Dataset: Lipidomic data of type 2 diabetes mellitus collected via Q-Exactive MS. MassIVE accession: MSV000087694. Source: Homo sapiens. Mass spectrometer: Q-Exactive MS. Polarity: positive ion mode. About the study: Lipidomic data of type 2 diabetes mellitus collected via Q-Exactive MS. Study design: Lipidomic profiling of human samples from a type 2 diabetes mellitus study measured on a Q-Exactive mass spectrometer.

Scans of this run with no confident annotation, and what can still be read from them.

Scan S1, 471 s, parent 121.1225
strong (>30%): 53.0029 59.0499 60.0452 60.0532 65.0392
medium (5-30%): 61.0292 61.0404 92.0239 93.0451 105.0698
No confident match or formula.

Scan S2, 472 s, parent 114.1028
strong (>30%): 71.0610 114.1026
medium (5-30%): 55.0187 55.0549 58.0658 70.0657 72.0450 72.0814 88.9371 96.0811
Likely formula C5H11N3 ([M+H]+, ion C5H12N3+).
Peak assignments: 114.1026 = precursor; 72.0814 = C4H10N+ (loss of CH2N2); 71.0610 = C3H7N2+ (loss of C2H5N); 70.0657 = C4H8N+ (loss of CH4N2); 58.0658 = C3H8N+ (loss of C2H4N2); 55.0549 = C4H7+ (loss of CH5N3)

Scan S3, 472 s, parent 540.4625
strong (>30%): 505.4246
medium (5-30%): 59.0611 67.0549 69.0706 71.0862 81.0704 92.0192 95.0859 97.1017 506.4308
Tentative composition C32H62NO5+.

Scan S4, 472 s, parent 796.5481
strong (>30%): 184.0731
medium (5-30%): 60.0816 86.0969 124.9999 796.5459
Likely formula C44H78NO9P ([M+H]+, ion C44H79NO9P+). Likely class: Glycerophospholipids.
Peak assignments: 796.5459 = precursor; 184.0731 = C5H15NO4P+; 124.9999 = C2H6O4P+; 86.0969 = C5H12N+; 60.0816 = C3H10N+

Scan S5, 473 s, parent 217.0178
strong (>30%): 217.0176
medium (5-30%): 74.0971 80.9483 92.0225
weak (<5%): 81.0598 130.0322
Reads as inorganic or metal-containing ion. This scan alone may not settle the call.

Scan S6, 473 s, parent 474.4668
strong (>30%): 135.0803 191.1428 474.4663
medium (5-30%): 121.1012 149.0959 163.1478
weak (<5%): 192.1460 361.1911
Low-mass fragments fit 135.0803 C9H11O+, 121.1012 C9H13+.

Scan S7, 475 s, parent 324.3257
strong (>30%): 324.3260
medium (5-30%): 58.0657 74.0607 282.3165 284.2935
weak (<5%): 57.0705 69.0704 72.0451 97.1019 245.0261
Composition C21H42NO+; not identified further.
Peak assignments: 324.3260 = precursor; 282.3165 = C19H40N+ (loss of C2H2O); 97.1019 = C7H13+; 74.0607 = C3H8NO+; 72.0451 = C3H6NO+; 69.0704 = C5H9+; 58.0657 = C3H8N+; 57.0705 = C4H9+

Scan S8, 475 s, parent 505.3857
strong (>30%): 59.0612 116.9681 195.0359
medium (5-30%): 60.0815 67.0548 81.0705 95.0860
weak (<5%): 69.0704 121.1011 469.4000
Low-mass fragments fit 95.0860 C7H11+, 81.0705 C6H9+, 67.0548 C5H7+.

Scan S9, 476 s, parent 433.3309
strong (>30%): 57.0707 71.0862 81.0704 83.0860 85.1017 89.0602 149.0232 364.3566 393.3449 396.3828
Likely formula C27H44O4 ([M+H]+, ion C27H45O4+).
Peak assignments: 149.0232 = C8H5O3+; 85.1017 = C6H13+; 83.0860 = C6H11+; 81.0704 = C6H9+; 71.0862 = C5H11+; 57.0707 = C4H9+

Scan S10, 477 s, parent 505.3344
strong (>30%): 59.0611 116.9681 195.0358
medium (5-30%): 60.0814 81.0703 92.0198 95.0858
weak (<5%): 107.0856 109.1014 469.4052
Low-mass fragments fit 95.0858 C7H11+, 81.0703 C6H9+, 60.0814 C3H10N+.

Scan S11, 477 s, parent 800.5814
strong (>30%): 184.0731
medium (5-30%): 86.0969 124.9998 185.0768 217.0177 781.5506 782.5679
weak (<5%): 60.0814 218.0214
Tentative composition C44H83NO9P+.
Peak assignments: 184.0731 = C5H15NO4P+; 124.9998 = C2H6O4P+; 86.0969 = C5H12N+

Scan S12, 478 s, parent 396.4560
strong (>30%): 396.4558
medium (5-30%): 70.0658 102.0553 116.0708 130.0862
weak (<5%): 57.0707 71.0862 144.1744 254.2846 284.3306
Likely formula C27H57N ([M+H]+, ion C27H58N+).

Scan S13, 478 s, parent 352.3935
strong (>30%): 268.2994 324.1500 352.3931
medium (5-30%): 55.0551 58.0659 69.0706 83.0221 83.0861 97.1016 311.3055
Likely formula C24H49N ([M+H]+, ion C24H50N+).

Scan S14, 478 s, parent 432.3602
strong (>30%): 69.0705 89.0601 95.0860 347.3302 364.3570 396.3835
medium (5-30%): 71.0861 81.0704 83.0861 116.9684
Low-mass fragments fit 95.0860 C7H11+, 89.0601 C4H9O2+, 83.0861 C6H11+, 81.0704 C6H9+, 71.0861 C5H11+, 69.0705 C5H9+. Possible markers: 89.0601 (polyethylene glycol unit).

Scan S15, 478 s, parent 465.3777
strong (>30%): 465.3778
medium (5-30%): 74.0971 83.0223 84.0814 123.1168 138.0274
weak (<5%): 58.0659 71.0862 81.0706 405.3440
Low-mass fragments fit 123.1168 C9H15+, 84.0814 C5H10N+, 71.0862 C5H11+. Possible markers: 84.0814 (lysine or pipecolate immonium).

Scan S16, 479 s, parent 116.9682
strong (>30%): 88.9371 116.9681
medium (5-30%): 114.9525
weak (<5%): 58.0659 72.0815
Reads as inorganic or metal-containing ion.

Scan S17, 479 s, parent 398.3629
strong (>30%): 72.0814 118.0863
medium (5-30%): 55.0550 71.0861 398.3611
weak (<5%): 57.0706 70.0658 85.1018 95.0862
[M+H]+ of C24H47NO3; a weak lead is 2-(octadecanoylamino)hexanoic acid, CCCCCCCCCCCCCCCCCC(=O)NC(CCCC)C(=O)O or something close to it.
Peak assignments: 398.3611 = precursor; 118.0863 = C5H12NO2+; 72.0814 = C4H10N+; 71.0861 = C5H11+; 57.0706 = C4H9+; 55.0550 = C4H7+

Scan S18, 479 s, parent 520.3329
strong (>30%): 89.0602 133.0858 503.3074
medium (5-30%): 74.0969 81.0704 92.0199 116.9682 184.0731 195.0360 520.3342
Tentatively undecaethylene glycol, OCCOCCOCCOCCOCCOCCOCCOCCOCCOCCOCCO (C22H46O12, [M+NH4]+). Likely class: Organooxygen compounds.
Peak assignments: 520.3342 = precursor; 503.3074 = C22H47O12+ (loss of NH3); 184.0731 = C9H12O4+•; 133.0858 = C6H13O3+; 89.0602 = C4H9O2+; 81.0704 = C6H9+
Ranked candidates for C22H46O12 [M+NH4]+: undecaethylene glycol, OCCOCCOCCOCCOCCOCCOCCOCCOCCOCCOCCO, p=0.58; not listed, p=0.42

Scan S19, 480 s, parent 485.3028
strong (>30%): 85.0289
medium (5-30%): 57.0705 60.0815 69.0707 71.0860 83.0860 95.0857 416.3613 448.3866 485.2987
Low-mass fragments fit 95.0857 C7H11+, 85.0289 C4H5O2+, 83.0860 C6H11+, 71.0860 C5H11+, 57.0705 C4H9+. Possible markers: 85.0289 (the acylcarnitine marker). Tentative formulas, best first: C26H46O6P+ 0.49; C25H45N2O5S+ 0.08.

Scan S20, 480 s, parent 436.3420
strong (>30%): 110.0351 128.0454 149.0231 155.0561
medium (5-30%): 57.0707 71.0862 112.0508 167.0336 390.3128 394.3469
[M+NH4]+ of C26H42O4; a weak lead is Diisononyl phthalate, CC(C)CCCCCCOC(=O)c1ccccc1C(=O)OCCCCCCC(C)C or something close to it.

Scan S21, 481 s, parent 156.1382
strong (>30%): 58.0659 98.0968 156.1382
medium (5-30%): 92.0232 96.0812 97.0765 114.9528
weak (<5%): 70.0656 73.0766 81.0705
Tentatively Triacetonamine, CC1(C)CC(=O)CC(C)(C)N1 (C9H17NO, [M+H]+).
Peak assignments: 156.1382 = precursor; 98.0968 = C6H12N+ (loss of C3H6O); 96.0812 = C6H10N+ (loss of C3H8O); 81.0705 = C6H9+ (loss of C3H9NO); 70.0656 = C4H8N+ (loss of C5H10O); 58.0659 = C3H8N+ (loss of C6H10O)
Ranked candidates for C9H17NO [M+H]+: Triacetonamine, CC1(C)CC(=O)CC(C)(C)N1, p=0.66; not listed, p=0.34

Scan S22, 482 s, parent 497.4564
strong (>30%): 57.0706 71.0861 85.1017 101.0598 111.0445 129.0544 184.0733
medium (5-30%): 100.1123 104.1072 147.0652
Low-mass fragments fit 111.0445 C6H7O2+, 104.1072 C5H14NO+, 101.0598 C5H9O2+, 100.1123 C6H14N+, 85.1017 C6H13+, 71.0861 C5H11+. Possible markers: 104.1072 (choline).

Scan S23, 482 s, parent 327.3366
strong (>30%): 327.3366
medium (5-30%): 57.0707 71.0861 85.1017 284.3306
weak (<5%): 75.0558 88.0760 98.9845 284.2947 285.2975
Likely formula C20H42N2O ([M+H]+, ion C20H43N2O+).
Peak assignments: 327.3366 = precursor; 284.2947 = C18H38NO+ (loss of C2H5N); 88.0760 = C4H10NO+; 85.1017 = C6H13+; 75.0558 = C2H7N2O+; 71.0861 = C5H11+; 57.0707 = C4H9+
Ranked candidates for C20H42N2O [M+H]+: 1-methyl-1-octadecylurea, CCCCCCCCCCCCCCCCCCN(C)C(N)=O, p=0.08; nonadecylurea, CCCCCCCCCCCCCCCCCCCNC(N)=O, p=0.03; not listed, p=0.89

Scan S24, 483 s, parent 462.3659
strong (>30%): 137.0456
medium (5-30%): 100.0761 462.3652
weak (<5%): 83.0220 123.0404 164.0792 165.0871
Low-mass fragments fit 137.0456 C5H5N4O+, 100.0761 C5H10NO+.

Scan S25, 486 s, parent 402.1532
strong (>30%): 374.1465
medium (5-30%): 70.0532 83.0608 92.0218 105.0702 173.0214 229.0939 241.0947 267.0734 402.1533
Low-mass fragments fit 105.0702 C8H9+, 83.0608 C4H7N2+. Tentative formulas, best first: C15H22ClN9NaO+ 0.40.

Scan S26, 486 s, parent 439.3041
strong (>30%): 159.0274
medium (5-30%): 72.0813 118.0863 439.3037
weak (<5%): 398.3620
Low-mass fragments fit 118.0863 C5H12NO2+, 72.0813 C4H10N+.

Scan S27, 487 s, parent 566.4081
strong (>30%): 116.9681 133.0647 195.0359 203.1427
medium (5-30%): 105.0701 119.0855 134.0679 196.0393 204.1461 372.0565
Low-mass fragments fit 133.0647 C9H9O+, 119.0855 C9H11+, 105.0701 C8H9+.

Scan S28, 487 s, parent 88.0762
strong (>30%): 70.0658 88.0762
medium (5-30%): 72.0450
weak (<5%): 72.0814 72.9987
Likely formula C4H9NO ([M+H]+, ion C4H10NO+).
Peak assignments: 88.0762 = precursor; 72.0450 = C3H6NO+ (loss of CH4); 70.0658 = C4H8N+ (loss of H2O)

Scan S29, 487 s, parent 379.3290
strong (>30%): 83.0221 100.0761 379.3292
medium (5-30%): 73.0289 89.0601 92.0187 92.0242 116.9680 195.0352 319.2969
Low-mass fragments fit 100.0761 C5H10NO+, 92.0242 C4H2N3+, 89.0601 C4H9O2+, 73.0289 C3H5O2+.

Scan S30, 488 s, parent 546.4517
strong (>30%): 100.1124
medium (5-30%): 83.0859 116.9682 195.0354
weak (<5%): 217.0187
Tentative formulas, best first: C34H60NO4+ 0.76. If C34H60NO4+: fragments: 100.1124 C6H14N+, 83.0859 C6H11+.

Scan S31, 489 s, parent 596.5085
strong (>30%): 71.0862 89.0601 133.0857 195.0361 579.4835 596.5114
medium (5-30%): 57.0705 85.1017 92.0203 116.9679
[M+NH4]+ of C32H66O8; a weak lead is CCCCCCCCCCCCCCCCCCOCCOCCOCCOCCOCCOCCOCCO or something close to it.
Peak assignments: 596.5114 = precursor; 579.4835 = C32H67O8+ (loss of NH3); 85.1017 = C6H13+; 71.0862 = C5H11+; 57.0705 = C4H9+
Ranked candidates for C32H66O8 [M+NH4]+: CCCCCCCCCCCCCCCCCCOCCOCCOCCOCCOCCOCCOCCO, p=0.63; not listed, p=0.37

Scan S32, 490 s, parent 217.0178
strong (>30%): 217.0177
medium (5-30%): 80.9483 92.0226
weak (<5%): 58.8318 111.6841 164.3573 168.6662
Reads as inorganic or metal-containing ion. This scan alone may not settle the call.

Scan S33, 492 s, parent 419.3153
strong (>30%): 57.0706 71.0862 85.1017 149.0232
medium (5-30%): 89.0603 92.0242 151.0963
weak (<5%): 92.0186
Likely formula C26H42O4 ([M+H]+, ion C26H43O4+).
Peak assignments: 151.0963 = C6H15O4+; 149.0232 = C8H5O3+; 85.1017 = C6H13+; 71.0862 = C5H11+; 57.0706 = C4H9+
Ranked candidates for C26H42O4 [M+H]+: Diisononyl phthalate, CC(C)CCCCCCOC(=O)c1ccccc1C(=O)OCCCCCCC(C)C, p=0.30; Bis(3,5,5-trimethylhexyl) phthalate, CC(CCOC(=O)c1ccccc1C(=O)OCCC(C)CC(C)(C)C)CC(C)(C)C, p=0.05; bis(2,4-dimethylheptyl) benzene-1,2-dicarboxylate, CCCC(C)CC(C)COC(=O)c1ccccc1C(=O)OCC(C)CC(C)CCC, p=0.03; not listed, p=0.62

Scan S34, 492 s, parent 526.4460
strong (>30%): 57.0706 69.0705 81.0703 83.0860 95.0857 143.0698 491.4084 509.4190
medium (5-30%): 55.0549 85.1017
Likely formula C31H56O5 ([M+NH4]+, ion C31H60NO5+).
Peak assignments: 143.0698 = C7H11O3+; 95.0857 = C7H11+; 85.1017 = C6H13+; 83.0860 = C6H11+; 81.0703 = C6H9+; 69.0705 = C5H9+; 57.0706 = C4H9+; 55.0549 = C4H7+
